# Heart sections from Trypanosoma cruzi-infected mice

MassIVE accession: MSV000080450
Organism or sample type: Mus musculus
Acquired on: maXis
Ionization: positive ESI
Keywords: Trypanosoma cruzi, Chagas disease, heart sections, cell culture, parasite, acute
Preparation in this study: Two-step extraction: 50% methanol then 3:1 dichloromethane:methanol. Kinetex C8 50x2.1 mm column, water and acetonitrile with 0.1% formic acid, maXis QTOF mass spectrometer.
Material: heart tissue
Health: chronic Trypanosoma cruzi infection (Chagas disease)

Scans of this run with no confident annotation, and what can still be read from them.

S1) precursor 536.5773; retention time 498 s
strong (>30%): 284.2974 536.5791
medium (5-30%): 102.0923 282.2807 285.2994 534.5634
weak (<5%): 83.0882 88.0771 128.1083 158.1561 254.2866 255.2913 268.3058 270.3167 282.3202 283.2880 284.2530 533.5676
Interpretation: Tentative composition C36H74NO+. A better scan would help confirm this.

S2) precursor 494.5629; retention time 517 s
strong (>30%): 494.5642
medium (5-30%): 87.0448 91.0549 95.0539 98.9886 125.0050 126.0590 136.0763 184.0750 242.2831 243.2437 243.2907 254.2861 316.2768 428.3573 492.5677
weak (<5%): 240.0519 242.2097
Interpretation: Fragments with one fitting formula: 136.0763 C8H10NO+, 91.0549 C7H7+, 87.0448 C4H7O2+. Formula: undetermined. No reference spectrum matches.

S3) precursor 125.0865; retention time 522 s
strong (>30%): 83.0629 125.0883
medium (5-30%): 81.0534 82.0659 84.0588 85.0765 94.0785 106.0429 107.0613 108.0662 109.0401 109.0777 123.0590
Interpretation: Formula: undetermined. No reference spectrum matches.

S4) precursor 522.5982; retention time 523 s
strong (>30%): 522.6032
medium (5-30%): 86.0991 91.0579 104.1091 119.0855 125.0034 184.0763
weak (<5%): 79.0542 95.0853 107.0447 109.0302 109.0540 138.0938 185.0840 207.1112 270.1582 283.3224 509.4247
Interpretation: Fragments with one fitting formula: 119.0855 C9H11+, 95.0853 C7H11+, 79.0542 C6H7+. Formula: undetermined. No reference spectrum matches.

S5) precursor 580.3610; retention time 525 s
strong (>30%): 125.0013 184.0745 [C5H15NO4P+]
medium (5-30%): 86.0980 98.9863 580.3619 [C28H55NO9P+ precursor]
weak (<5%): 83.0882 85.0290 104.1073 143.0098 185.0727 254.2842 282.3185 492.5547
Interpretation: Ion C28H55NO9P+, likely [M+H]+ of C28H54NO9P; structure open. Class: Glycerophospholipids. Estimated probability 0.91.

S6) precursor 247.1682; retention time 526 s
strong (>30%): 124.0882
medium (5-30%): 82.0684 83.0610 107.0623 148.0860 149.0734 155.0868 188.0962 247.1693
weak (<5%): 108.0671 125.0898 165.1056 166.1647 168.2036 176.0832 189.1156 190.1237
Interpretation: Tentative composition C12H19N6+. A better scan would help confirm this.

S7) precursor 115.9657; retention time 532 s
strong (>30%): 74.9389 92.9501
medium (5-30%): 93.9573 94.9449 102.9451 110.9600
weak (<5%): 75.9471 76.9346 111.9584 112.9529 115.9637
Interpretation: Likely inorganic or metal-containing ion. Estimated probability 0.80.

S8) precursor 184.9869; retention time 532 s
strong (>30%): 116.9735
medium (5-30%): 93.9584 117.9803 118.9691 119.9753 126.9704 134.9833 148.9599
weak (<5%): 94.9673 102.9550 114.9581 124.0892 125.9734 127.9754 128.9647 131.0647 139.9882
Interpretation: Likely inorganic or metal-containing ion. Estimated probability 0.80.

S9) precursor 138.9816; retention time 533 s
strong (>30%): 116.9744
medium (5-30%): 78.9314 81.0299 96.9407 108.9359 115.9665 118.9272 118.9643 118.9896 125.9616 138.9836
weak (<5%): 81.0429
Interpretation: Likely inorganic or metal-containing ion. Estimated probability 0.80.

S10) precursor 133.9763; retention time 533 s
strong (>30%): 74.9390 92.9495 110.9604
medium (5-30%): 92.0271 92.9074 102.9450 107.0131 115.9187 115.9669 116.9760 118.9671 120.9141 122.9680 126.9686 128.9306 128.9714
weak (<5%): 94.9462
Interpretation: Likely inorganic or metal-containing ion. Estimated probability 0.80.

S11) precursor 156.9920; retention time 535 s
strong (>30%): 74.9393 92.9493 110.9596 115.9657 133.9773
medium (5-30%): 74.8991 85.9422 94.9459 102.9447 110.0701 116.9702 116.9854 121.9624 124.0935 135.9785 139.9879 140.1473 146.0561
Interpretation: Likely inorganic or metal-containing ion. Estimated probability 0.80.

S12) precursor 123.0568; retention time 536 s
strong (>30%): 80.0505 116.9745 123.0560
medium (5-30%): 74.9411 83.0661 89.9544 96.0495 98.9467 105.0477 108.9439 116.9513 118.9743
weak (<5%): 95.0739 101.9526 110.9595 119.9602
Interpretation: Precursor loses HNCO to 80.0505. Fragments with one fitting formula: 80.0505 C5H6N+. Formula: undetermined. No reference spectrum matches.

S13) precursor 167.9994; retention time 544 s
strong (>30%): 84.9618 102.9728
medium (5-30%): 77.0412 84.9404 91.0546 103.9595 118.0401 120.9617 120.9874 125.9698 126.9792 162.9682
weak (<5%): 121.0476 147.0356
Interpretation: Likely inorganic or metal-containing ion. A better scan would help confirm this. Estimated probability 0.78.

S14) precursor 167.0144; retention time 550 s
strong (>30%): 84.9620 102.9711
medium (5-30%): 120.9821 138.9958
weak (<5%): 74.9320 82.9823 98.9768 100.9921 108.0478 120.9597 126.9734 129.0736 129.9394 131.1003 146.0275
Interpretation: Likely inorganic or metal-containing ion. Estimated probability 0.80.

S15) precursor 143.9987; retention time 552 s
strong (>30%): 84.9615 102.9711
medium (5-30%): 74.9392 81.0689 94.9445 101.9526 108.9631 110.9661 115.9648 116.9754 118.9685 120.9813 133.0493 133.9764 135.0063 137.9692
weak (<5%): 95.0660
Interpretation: Likely inorganic or metal-containing ion. Estimated probability 0.80.

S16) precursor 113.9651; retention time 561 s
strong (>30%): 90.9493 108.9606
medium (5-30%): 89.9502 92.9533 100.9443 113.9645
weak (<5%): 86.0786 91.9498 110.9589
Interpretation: Likely iron adduct ion: FeC2H4NO+. Estimated probability 0.96.

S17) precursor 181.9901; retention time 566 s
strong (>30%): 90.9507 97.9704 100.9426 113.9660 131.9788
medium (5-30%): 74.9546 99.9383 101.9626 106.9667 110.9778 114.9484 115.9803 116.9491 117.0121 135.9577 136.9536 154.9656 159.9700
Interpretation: Likely inorganic or metal-containing ion. Estimated probability 0.80.

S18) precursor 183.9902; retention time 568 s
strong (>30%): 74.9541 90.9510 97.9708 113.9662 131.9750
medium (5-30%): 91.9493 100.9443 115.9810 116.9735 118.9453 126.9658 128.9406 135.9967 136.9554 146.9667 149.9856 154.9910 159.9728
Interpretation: Likely inorganic or metal-containing ion. Estimated probability 0.80.

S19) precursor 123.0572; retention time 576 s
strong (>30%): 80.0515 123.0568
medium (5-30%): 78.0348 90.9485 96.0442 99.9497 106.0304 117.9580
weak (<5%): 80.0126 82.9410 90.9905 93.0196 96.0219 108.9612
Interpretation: Precursor loses HNCO to 80.0515. Fragments with one fitting formula: 78.0348 C5H4N+. Formula: undetermined. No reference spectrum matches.

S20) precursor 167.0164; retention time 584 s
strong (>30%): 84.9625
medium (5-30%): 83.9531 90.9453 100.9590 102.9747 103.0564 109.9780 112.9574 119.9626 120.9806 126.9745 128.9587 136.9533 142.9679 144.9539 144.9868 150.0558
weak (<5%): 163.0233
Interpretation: Likely inorganic or metal-containing ion. A better scan would help confirm this. Estimated probability 0.70.

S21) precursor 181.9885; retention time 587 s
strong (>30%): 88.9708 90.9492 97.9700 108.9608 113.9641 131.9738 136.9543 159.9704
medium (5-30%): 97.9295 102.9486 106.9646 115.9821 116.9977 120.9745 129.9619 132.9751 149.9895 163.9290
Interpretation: Likely inorganic or metal-containing ion. Estimated probability 0.80.

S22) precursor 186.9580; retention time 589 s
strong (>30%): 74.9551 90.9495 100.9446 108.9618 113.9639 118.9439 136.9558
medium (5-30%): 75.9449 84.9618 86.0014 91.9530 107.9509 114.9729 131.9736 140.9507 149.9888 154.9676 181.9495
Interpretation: Likely inorganic or metal-containing ion. Estimated probability 0.80.

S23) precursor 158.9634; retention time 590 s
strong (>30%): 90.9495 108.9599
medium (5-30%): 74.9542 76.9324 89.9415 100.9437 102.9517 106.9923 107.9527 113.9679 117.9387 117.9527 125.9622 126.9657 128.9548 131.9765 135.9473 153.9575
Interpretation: Likely inorganic or metal-containing ion. Estimated probability 0.80.

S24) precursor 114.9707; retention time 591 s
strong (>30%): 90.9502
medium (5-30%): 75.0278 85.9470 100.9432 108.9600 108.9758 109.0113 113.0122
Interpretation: Likely inorganic or metal-containing ion. A better scan would help confirm this. Estimated probability 0.70.

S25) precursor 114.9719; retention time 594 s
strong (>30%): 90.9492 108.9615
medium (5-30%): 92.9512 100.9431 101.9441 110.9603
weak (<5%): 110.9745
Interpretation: Likely inorganic or metal-containing ion. Estimated probability 0.80.
